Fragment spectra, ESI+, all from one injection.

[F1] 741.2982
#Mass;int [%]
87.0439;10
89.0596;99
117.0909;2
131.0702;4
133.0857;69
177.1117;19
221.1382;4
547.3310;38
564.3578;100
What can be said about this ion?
Small ions: 89.0596 C4H9O2+, 87.0439 C4H7O2+. Possible markers: 89.0596 (polyethylene glycol unit). Ranked ion formulas (unconfirmed): C38H51ClNaO11+, score 0.13. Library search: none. Retention time: 2.5 min.

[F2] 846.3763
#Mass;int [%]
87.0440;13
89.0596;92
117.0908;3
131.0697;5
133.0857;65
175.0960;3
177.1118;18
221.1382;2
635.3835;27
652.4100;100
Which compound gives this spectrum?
Small ions: 89.0596 C4H9O2+, 87.0440 C4H7O2+. Possible markers: 89.0596 (polyethylene glycol unit). No confident formula. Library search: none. Retention time: 2.6 min.

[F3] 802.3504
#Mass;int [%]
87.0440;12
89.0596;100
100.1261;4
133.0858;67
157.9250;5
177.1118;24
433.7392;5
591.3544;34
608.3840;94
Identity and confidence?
Small ions: 89.0596 C4H9O2+, 87.0440 C4H7O2+. Possible markers: 89.0596 (polyethylene glycol unit). No confident formula. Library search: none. Retention time: 2.6 min.

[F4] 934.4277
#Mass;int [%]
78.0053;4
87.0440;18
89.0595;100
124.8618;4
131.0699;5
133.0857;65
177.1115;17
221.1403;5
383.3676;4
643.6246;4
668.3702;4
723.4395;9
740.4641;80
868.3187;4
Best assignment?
Small ions: 131.0699 C6H11O3+, 89.0595 C4H9O2+, 87.0440 C4H7O2+. Possible markers: 89.0595 (polyethylene glycol unit). No confident formula. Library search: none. Retention time: 2.8 min.

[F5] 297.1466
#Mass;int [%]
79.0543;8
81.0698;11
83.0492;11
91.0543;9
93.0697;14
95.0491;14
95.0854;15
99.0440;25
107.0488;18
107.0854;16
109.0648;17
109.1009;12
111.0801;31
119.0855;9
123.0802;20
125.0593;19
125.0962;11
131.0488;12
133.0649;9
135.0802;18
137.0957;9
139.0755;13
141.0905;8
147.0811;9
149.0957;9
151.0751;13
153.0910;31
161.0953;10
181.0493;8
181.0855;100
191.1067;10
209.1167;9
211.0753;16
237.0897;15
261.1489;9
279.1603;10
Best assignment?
Small ions: 153.0910 C9H13O2+, 151.0751 C9H11O2+, 149.0957 C10H13O+, 141.0905 C8H13O2+, 139.0755 C8H11O2+, 137.0957 C9H13O+, 135.0802 C9H11O+, 125.0962 C8H13O+, 125.0593 C7H9O2+, 123.0802 C8H11O+, 119.0855 C9H11+, 111.0801 C7H11O+, 109.1009 C8H13+, 109.0648 C7H9O+, 107.0854 C8H11+, 107.0488 C7H7O+, 99.0440 C5H7O2+, 95.0854 C7H11+, 95.0491 C6H7O+, 93.0697 C7H9+, 91.0543 C7H7+, 83.0492 C5H7O+, 81.0698 C6H9+, 79.0543 C6H7+. Ranked ion formulas (unconfirmed): C11H25N2O5S+, score 0.50; C12H26O6P+, score 0.48. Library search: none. Retention time: 2.8 min.

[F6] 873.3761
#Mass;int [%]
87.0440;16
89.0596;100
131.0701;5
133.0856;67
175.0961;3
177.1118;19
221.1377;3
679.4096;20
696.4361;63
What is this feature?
Small ions: 131.0701 C6H11O3+, 89.0596 C4H9O2+, 87.0440 C4H7O2+. Possible markers: 89.0596 (polyethylene glycol unit). No confident formula. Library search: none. Retention time: 2.7 min.

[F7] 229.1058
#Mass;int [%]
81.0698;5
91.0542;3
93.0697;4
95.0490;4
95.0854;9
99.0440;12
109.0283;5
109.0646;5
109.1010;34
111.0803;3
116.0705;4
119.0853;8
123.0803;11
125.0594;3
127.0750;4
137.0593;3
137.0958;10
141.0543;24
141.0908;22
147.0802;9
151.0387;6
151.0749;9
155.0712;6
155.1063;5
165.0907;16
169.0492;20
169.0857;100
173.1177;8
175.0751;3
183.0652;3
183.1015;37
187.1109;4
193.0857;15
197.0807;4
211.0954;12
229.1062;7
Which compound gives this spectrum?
Ion C11H17O5+, likely [M+H]+ of C11H16O5; structure open. Retention time: 2.6 min.
Annotated peaks: 81.0698: C6H9+; 95.0854: C7H11+; 99.0440: C5H7O2+; 109.0283: C6H5O2+; 109.0646: C7H9O+; 109.1010: C8H13+; 119.0853: C9H11+; 123.0803: C8H11O+; 137.0958: C9H13O+ (loss of C2H4O4); 141.0543: C7H9O3+ (loss of C4H8O2); 141.0908: C8H13O2+ (loss of C3H4O3); 147.0802: C10H11O+ (loss of CH6O4); 151.0387: C8H7O3+ (loss of C3H10O2); 151.0749: C9H11O2+ (loss of C2H6O3); 155.1063: C9H15O2+ (loss of C2H2O3); 165.0907: C10H13O2+ (loss of CH2O2 + H2O); 169.0492: C8H9O4+ (loss of C3H8O); 169.0857: C9H13O3+ (loss of C2H4O2); 173.1177: C9H17O3+ (loss of C2O2); 183.1015: C10H15O3+ (loss of CH2O2); 193.0857: C11H13O3+ (loss of 2 H2O); 197.0807: C10H13O4+ (loss of CH4O); 211.0954: C11H15O4+ (loss of H2O); 229.1062: precursor

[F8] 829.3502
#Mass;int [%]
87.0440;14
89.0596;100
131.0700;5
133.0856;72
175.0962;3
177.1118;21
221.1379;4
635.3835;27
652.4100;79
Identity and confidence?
Small ions: 131.0700 C6H11O3+, 89.0596 C4H9O2+, 87.0440 C4H7O2+. Possible markers: 89.0596 (polyethylene glycol unit). No confident formula. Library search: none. Retention time: 2.6 min.

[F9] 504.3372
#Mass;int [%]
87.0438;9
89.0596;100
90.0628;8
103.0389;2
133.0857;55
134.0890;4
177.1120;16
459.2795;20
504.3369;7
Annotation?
Tentatively CCOCCOCCOCCOCCOCCOCCOCCOCCOCCOCCO (C22H46O11, [M+NH4]+). Class: Organooxygen compounds. Retention time: 2.7 min.
Annotated peaks: 87.0438: C4H7O2+; 89.0596: C4H9O2+; 177.1120: C8H17O4+; 459.2795: C20H43O11+ (loss of C2H7N); 504.3369: precursor
Structure candidates for C22H46O11 [M+NH4]+, most likely first: CCOCCOCCOCCOCCOCCOCCOCCOCCOCCOCCO: 0.64; OCCOCCOCCOCCOCCCCOCCOCCOCCOCCOCCO: 0.03; other: 0.33

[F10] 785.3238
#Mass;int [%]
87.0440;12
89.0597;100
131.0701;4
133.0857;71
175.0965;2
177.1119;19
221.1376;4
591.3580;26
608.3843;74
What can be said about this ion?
Small ions: 89.0597 C4H9O2+, 87.0440 C4H7O2+. Possible markers: 89.0597 (polyethylene glycol unit). No confident formula. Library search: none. Retention time: 2.6 min.

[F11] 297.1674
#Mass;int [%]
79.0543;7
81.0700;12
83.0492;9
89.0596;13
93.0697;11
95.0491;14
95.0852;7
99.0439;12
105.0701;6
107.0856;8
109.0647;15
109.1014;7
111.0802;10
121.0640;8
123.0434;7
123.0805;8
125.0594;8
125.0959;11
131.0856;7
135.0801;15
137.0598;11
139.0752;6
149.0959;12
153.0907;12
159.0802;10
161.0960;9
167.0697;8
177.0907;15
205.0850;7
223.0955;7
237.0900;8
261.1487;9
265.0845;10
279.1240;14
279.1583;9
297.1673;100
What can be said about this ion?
Ion C14H26NaO5+, likely [M+Na]+ of C14H26O5; structure open. A better scan would help confirm this. Retention time: 2.6 min.
Annotated peaks: 79.0543: C6H7+; 81.0700: C6H9+; 83.0492: C5H7O+; 89.0596: C4H9O2+; 93.0697: C7H9+; 95.0491: C6H7O+; 95.0852: C7H11+; 99.0439: C5H7O2+; 105.0701: C8H9+; 107.0856: C8H11+; 109.0647: C7H9O+; 109.1014: C8H13+; 111.0802: C7H11O+; 121.0640: C8H9O+; 123.0434: C7H7O2+; 123.0805: C8H11O+; 125.0594: C7H9O2+; 125.0959: C8H13O+; 131.0856: C10H11+; 135.0801: C9H11O+; 137.0598: C8H9O2+; 139.0752: C8H11O2+; 149.0959: C10H13O+; 153.0907: C9H13O2+; 159.0802: C11H11O+; 161.0960: C11H13O+; 177.0907: C11H13O2+; 297.1673: precursor

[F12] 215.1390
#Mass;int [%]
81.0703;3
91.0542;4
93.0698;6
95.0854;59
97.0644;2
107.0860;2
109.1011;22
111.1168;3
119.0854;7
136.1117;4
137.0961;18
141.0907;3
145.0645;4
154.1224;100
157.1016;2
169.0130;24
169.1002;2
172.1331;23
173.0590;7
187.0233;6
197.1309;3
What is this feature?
[M+H]+ of C10H18N2O3; a weak lead is Dethiobiotin, CC1NC(=O)NC1CCCCCC(=O)O or something close to it. A better scan would help confirm this. Retention time: 2.6 min.
Annotated peaks: 93.0698: C7H9+; 95.0854: C7H11+; 109.1011: C8H13+; 119.0854: C9H11+ (loss of CH8N2O3); 136.1117: C9H14N+ (loss of CH5NO3); 137.0961: C9H13O+ (loss of CH6N2O2); 154.1224: C9H16NO+ (loss of CH3NO2); 172.1331: C9H18NO2+ (loss of HNCO)
Structure candidates for C10H18N2O3 [M+H]+, most likely first: Dethiobiotin, CC1NC(=O)NC1CCCCCC(=O)O: 0.44; 2-[1-[(carbamoylamino)methyl]cyclohexyl]acetic acid, NC(=O)NCC1(CC(=O)O)CCCCC1: 0.10; other: 0.46

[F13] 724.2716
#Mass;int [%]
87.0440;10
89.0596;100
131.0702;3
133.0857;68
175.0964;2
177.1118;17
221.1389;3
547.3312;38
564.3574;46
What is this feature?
Small ions: 89.0596 C4H9O2+, 87.0440 C4H7O2+. Possible markers: 89.0596 (polyethylene glycol unit). No confident formula. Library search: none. Retention time: 2.5 min.

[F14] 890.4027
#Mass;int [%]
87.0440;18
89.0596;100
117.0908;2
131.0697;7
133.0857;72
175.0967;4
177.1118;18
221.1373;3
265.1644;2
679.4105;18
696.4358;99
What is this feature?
Small ions: 131.0697 C6H11O3+, 89.0596 C4H9O2+, 87.0440 C4H7O2+. Possible markers: 89.0596 (polyethylene glycol unit). No confident formula. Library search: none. Retention time: 2.7 min.

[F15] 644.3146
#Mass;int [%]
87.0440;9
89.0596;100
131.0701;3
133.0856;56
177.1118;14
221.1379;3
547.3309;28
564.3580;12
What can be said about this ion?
Tentatively O=S(=O)(O)OCCOCCOCCOCCOCCOCCOCCOCCOCCOCCOCCOCCO (C24H50O16S, [M+NH4]+). Retention time: 2.5 min.
Annotated peaks: 87.0440: C4H7O2+; 89.0596: C4H9O2+; 177.1118: C8H17O4+; 547.3309: C24H51O13+ (loss of H3NO3S)
Structure candidates for C24H50O16S [M+NH4]+, most likely first: O=S(=O)(O)OCCOCCOCCOCCOCCOCCOCCOCCOCCOCCOCCOCCO: 0.64; other: 0.36

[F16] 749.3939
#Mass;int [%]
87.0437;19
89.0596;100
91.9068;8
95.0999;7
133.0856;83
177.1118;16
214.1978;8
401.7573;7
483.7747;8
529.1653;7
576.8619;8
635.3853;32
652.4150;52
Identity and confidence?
Tentative composition C28H65N2O18S+. Another ion of the same compound would help confirm this. Retention time: 2.8 min.
Annotated peaks: 87.0437: C4H7O2+; 89.0596: C4H9O2+; 177.1118: C8H17O4+

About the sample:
Species named by the depositors: Homo sapiens
Acquired on: Q Exactive
Setting: house
Extract: ethanol
Material: surface swab
Data set: Homechem LCMS data
MassIVE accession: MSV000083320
